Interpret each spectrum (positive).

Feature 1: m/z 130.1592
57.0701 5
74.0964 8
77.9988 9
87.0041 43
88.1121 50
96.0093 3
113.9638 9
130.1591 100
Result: Composition C8H20N+; not identified further. It comes off at 7.7 min.

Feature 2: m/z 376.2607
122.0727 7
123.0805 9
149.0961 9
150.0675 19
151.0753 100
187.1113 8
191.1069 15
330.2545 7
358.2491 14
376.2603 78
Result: Likely formula C21H33N3O3 ([M+H]+, ion C21H34N3O3+). Confidence 0.70. It comes off at 7.8 min.
Peak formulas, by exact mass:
123.0805 C8H11O+
149.0961 C10H13O+
150.0675 C9H10O2+•
151.0753 C9H11O2+
187.1113 C13H15O+ loss of C8H19N3O2
191.1069 C12H15O2+ loss of C9H19N3O
330.2545 C20H32N3O+ loss of CH2O2
358.2491 C21H32N3O2+ loss of H2O
376.2603 C21H34N3O3+ (precursor)

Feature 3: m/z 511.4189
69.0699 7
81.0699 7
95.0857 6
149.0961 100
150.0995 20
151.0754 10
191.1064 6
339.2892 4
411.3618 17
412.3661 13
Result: Tentative composition C30H56NO5+. What was isolated is the M+1 isotope of that ion. Confidence 0.62. It comes off at 7.8 min.

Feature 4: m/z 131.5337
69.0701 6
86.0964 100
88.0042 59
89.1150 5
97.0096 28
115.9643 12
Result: Unknown. It comes off at 7.8 min.

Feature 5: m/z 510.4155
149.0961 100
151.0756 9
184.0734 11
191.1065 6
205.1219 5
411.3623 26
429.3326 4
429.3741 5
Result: Ranked ion formulas (unconfirmed): C30H56NO5+ 0.88. Under C30H56NO5+: peaks explained: 429.3741 C29H49O2+, 411.3623 C29H47O+, 205.1219 C13H17O2+, 191.1065 C12H15O2+, 151.0756 C9H11O2+, 149.0961 C10H13O+. It comes off at 7.9 min.

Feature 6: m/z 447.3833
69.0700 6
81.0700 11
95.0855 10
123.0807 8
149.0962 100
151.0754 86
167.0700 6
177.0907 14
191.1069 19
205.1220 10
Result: Likely formula C29H50O3 ([M+H]+, ion C29H51O3+). Likely class: Prenol lipids. Confidence 0.79. It comes off at 7.9 min.
Structure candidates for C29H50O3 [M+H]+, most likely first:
Tocopherylquinone, CC1=C(C)C(=O)C(CCC(C)(O)CCCC(C)CCCC(C)CCCC(C)C)=C(C)C1=O (0.30)
Cc1c(O)c(C)c2c(c1CO)OC(C)(CCCC(C)CCCC(C)CCCC(C)C)CC2 (0.18)
CC1=C(C)C2=C(CCC(C)(CCCC(C)CCCC(C)CCCC(C)C)O2)C(C)(O)C1=O (0.11)
COc1cc2c(c(C)c1C)OC(C)(CCCC(C)CCCC(C)CCCC(C)C)C(O)C2 (0.04)
not listed (0.37)
Peak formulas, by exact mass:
69.0700 C5H9+
81.0700 C6H9+
95.0855 C7H11+
123.0807 C8H11O+
149.0962 C10H13O+
151.0754 C9H11O2+
167.0700 C9H11O3+
177.0907 C11H13O2+
191.1069 C12H15O2+
205.1220 C13H17O2+

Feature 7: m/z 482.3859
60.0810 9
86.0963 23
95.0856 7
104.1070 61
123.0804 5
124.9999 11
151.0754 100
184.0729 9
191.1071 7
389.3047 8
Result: Ranked ion formulas (unconfirmed): C28H52NO5+ 0.57. Under C28H52NO5+: fragment formulas: 389.3047 C25H41O3+, 191.1071 C12H15O2+, 151.0754 C9H11O2+, 123.0804 C8H11O+, 95.0856 C7H11+. It comes off at 7.9 min.

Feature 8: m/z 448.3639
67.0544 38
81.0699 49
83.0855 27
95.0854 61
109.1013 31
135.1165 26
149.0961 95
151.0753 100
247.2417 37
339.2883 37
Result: [M+NH4]+ of C24H46O6; a weak lead is Diglyceryl monooleate, CCCCCCCCC=CCCCCCCCC(=O)OCC(O)COCC(O)CO or something close to it. Likely class: Glycerolipids. Confidence 0.52. It comes off at 7.9 min.
Structure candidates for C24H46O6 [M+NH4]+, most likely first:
Diglyceryl monooleate, CCCCCCCCC=CCCCCCCCC(=O)OCC(O)COCC(O)CO (0.28)
[2-(2,3-dihydroxypropoxy)-3-hydroxypropyl] octadec-9-enoate, CCCCCCCCC=CCCCCCCCC(=O)OCC(CO)OCC(O)CO (0.09)
CCCCCCCCC=CCCCCCCCC(=O)OC(CO)COCC(O)CO (0.06)
not listed (0.57)
Peak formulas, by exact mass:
67.0544 C5H7+
81.0699 C6H9+
83.0855 C6H11+
95.0854 C7H11+
109.1013 C8H13+
135.1165 C10H15+
149.0961 C10H13O+
151.0753 C9H11O2+
339.2883 C21H39O3+ loss of C3H11NO3

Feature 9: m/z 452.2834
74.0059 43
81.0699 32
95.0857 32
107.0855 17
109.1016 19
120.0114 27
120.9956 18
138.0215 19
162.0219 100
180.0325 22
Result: Tentatively CC(=O)NC(CS(=O)CC=C(C)CCC=C(C)CCC=C(C)CCC=C(C)C)C(=O)O (C25H41NO4S, [M+H]+). Confidence 0.53. It comes off at 7.9 min.
Structure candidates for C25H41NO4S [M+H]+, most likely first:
CC(=O)NC(CS(=O)CC=C(C)CCC=C(C)CCC=C(C)CCC=C(C)C)C(=O)O (0.53)
not listed (0.47)
Peak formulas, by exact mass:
74.0059 C2H4NS+
81.0699 C6H9+
95.0857 C7H11+
107.0855 C8H11+
109.1016 C8H13+
120.0114 C3H6NO2S+
120.9956 C3H5O3S+
138.0215 C3H8NO3S+
162.0219 C5H8NO3S+
180.0325 C5H10NO4S+

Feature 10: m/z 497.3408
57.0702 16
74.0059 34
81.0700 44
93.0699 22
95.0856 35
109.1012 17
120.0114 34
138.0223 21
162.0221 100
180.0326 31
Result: Ranked ion formulas (unconfirmed): C27H49N2O4S+ 0.63. Under C27H49N2O4S+: peaks explained: 180.0326 C5H10NO4S+, 162.0221 C5H8NO3S+, 138.0223 C3H8NO3S+, 120.0114 C3H6NO2S+, 109.1012 C8H13+, 95.0856 C7H11+, 93.0699 C7H9+, 81.0700 C6H9+, 74.0059 C2H4NS+, 57.0702 C4H9+. It comes off at 7.9 min.

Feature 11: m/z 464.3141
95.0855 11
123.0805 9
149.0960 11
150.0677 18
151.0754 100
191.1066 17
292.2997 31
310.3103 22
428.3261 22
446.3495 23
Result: Likely the lipid LPE O-18:2 (C23H46NO6P, [M+H]+). Confidence 0.84. It comes off at 8.0 min.
Peak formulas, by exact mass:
95.0855 C7H11+
123.0805 C8H11O+
149.0960 C10H13O+
151.0754 C9H11O2+
191.1066 C12H15O2+
292.2997 C20H38N+ loss of C3H9O6P
310.3103 C20H40NO+ loss of C3H7O5P

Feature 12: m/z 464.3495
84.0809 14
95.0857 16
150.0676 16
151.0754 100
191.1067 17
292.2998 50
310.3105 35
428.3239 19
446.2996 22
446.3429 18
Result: Fragments with one fitting formula: 95.0857 C7H11+, 84.0809 C5H10N+. It comes off at 8.0 min.

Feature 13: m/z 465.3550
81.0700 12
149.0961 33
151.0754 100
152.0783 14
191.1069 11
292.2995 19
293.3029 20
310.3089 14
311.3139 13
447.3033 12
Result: Fragments with one fitting formula: 149.0961 C10H13O+, 81.0700 C6H9+. It comes off at 8.0 min.

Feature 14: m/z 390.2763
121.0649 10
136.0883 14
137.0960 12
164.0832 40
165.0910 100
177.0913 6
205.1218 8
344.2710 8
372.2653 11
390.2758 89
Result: Precursor loses H2O to 372.2653. Ranked ion formulas (unconfirmed): C22H36N3O3+ 0.88. The first would be C22H35N3O3 as [M+H]+. Under C22H36N3O3+: assigned ions: 372.2653 C22H34N3O2+, 344.2710 C21H34N3O+, 205.1218 C13H17O2+, 177.0913 C11H13O2+, 165.0910 C10H13O2+, 137.0960 C9H13O+, 121.0649 C8H9O+. It comes off at 8.0 min.

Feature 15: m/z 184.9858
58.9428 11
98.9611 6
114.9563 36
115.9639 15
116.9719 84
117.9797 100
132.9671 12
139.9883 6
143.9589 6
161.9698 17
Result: Reads as inorganic or metal-containing ion. Confidence 0.80. It comes off at 8.0 min.

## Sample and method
Sample origin: Mus musculus
Mass spectrometer: Q Exactive
Title: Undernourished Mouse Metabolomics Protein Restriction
